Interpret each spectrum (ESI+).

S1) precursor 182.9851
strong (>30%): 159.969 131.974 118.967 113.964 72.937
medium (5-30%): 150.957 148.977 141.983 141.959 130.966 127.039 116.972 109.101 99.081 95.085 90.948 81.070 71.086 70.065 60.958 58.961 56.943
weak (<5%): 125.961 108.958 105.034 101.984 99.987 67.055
Likely inorganic or metal-containing ion. Confidence 0.80. tR 331 s.

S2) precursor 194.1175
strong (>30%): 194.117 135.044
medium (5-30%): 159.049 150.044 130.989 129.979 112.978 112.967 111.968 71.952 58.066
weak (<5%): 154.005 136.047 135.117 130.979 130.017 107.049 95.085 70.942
Likely formula C11H16NO2 ([M]+, ion C11H16NO2+). tR 338 s.

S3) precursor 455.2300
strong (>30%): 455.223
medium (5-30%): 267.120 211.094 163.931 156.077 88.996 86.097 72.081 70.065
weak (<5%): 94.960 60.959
Fragments with one fitting formula: 156.077 C6H10N3O2+, 86.097 C5H12N+, 72.081 C4H10N+, 70.065 C4H8N+. tR 340 s.

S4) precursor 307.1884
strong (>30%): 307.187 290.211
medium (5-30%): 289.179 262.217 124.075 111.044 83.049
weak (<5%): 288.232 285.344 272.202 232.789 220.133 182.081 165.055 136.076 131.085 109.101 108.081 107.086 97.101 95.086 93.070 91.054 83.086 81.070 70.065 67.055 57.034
Neutral losses: H2O to 289.179. Fragments with one fitting formula: 111.044 C6H7O2+, 83.049 C5H7O+. tR 336 s.

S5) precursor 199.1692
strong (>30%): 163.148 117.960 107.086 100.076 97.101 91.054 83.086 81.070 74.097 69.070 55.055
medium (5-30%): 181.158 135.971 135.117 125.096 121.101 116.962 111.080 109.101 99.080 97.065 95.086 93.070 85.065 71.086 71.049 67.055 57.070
The ion is C12H23O2+. Confidence 1.00. tR 339 s.
Assigned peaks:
- 181.158 = C12H21O+ (H2O lost)
- 163.148 = C12H19+ (2 H2O lost)
- 135.117 = C10H15+ (C2H8O2 lost)
- 125.096 = C8H13O+ (C4H10O lost)
- 121.101 = C9H13+ (C3H10O2 lost)
- 111.080 = C7H11O+ (C5H12O lost)
- 109.101 = C8H13+ (C4H10O2 lost)
- 107.086 = C8H11+ (C4H12O2 lost)
- 99.080 = C6H11O+
- 97.101 = C7H13+
- 97.065 = C6H9O+
- 95.086 = C7H11+
- 93.070 = C7H9+
- 91.054 = C7H7+
- 85.065 = C5H9O+
- 83.086 = C6H11+
- 81.070 = C6H9+
- 71.086 = C5H11+
- 71.049 = C4H7O+
- 69.070 = C5H9+
- 67.055 = C5H7+
- 57.070 = C4H9+
- 55.055 = C4H7+

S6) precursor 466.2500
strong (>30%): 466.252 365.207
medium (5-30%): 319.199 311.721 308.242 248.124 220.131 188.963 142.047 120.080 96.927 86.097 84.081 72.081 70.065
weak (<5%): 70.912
Ion formula probably C21H37N3NaO7+. This scan alone may not settle the call. Confidence 0.68. tR 336 s.
Assigned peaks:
- 466.252 = C21H37N3NaO7+ (precursor)
- 365.207 = C19H29N2O5+
- 319.199 = C16H28N2NaO3+
- 308.242 = C15H34NO5+
- 248.124 = C9H18N3O5+
- 220.131 = C11H19NNaO2+
- 142.047 = C4H9NNaO3+
- 120.080 = C8H10N+
- 86.097 = C5H12N+
- 84.081 = C5H10N+
- 72.081 = C4H10N+
- 70.065 = C4H8N+

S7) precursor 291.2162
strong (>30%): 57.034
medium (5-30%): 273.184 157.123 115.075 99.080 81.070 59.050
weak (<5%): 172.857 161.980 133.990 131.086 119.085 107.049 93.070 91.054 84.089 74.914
Likely formula C15H30O5 ([M+H]+, ion C15H31O5+). Confidence 0.89. tR 333 s.
Assigned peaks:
- 157.123 = C9H17O2+
- 115.075 = C6H11O2+
- 99.080 = C6H11O+
- 81.070 = C6H9+
- 59.050 = C3H7O+
- 57.034 = C3H5O+
Chance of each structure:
- C=CCOCC(C)OCC(C)OCC(C)OCC(C)O as [M+H]+: 0.34
- 2-[2-[2-(2-prop-2-enoxypropoxy)propoxy]propoxy]propan-1-ol, C=CCOC(C)COC(C)COC(C)COC(C)CO as [M+H]+: 0.12
- PPG (5), CC(O)COC(C)COC(C)COC(C)COC(C)CO as [M+H-H2O]+: 0.07
- other: 0.47

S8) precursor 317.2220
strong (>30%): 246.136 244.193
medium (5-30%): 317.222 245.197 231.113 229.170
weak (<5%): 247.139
Likely formula C19H28N2O2 ([M+H]+, ion C19H29N2O2+). Confidence 0.85. tR 336 s.
Assigned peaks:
- 317.222 = C19H29N2O2+ (precursor)
- 246.136 = C14H18N2O2+•
- 244.193 = C16H24N2+•
- 231.113 = C13H15N2O2+ (C6H14 lost)
- 229.170 = C15H21N2+ (C4H8O2 lost)

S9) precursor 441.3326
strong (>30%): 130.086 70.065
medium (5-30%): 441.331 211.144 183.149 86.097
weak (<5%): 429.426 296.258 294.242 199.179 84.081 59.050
Ranked ion formulas (unconfirmed): C24H45N2O5+ 0.89. Under C24H45N2O5+: assigned ions: 211.144 C11H19N2O2+, 183.149 C10H19N2O+, 130.086 C6H12NO2+, 86.097 C5H12N+, 70.065 C4H8N+. tR 330 s.

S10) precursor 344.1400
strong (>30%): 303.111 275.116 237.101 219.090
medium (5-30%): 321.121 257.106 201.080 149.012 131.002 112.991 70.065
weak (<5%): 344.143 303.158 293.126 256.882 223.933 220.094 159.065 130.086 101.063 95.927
Likely metal adduct ion. Confidence 0.73. tR 336 s.

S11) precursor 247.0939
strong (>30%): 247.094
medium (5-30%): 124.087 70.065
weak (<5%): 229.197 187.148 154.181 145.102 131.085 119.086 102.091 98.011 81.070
Ranked ion formulas (unconfirmed): C10H11N6O2+ 0.23. Fragments with one fitting formula: 145.102 C11H13+, 131.085 C10H11+, 124.087 C6H10N3+, 119.086 C9H11+, 102.091 C5H12NO+, 81.070 C6H9+, 70.065 C4H8N+. tR 338 s.

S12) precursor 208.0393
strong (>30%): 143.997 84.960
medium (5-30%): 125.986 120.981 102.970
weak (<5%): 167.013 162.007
Reads as calcium adduct ion (CaC7H10N3O2+). Confidence 0.80. tR 339 s.

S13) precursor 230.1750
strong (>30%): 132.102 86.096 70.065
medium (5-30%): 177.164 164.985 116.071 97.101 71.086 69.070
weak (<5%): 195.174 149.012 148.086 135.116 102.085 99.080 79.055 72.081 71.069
Likely formula C12H23NO3 ([M+H]+, ion C12H24NO3+). Class: Carboxylic acids and derivatives. This scan alone may not settle the call. Confidence 0.92. tR 334 s.
Assigned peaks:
- 135.116 = C10H15+ (C2H9NO3 lost)
- 132.102 = C6H14NO2+ (C6H10O lost)
- 116.071 = C5H10NO2+
- 99.080 = C6H11O+
- 97.101 = C7H13+
- 86.096 = C5H12N+
- 71.086 = C5H11+
- 70.065 = C4H8N+
- 69.070 = C5H9+

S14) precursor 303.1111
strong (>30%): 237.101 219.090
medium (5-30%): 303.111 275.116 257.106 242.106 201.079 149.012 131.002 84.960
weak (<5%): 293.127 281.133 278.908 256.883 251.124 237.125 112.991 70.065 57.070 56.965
Likely metal adduct ion. Confidence 0.71. tR 334 s.

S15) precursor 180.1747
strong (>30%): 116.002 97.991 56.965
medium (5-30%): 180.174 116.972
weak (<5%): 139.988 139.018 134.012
The ion is C12H22N+. Possibly formed in the source. Much of the strong signal is not assigned to this ion. tR 329 s.

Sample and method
Sample origin: Escherichia coli
Instrument: Q Exactive
Preparation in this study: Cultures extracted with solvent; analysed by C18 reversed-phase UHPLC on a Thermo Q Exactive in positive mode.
Method: C18 RP-UHPLC positive, Q Exactive
Data set: cheese cultures - Jan 2018
Tags: cheese, bacteria, fungi, untargeted
Repository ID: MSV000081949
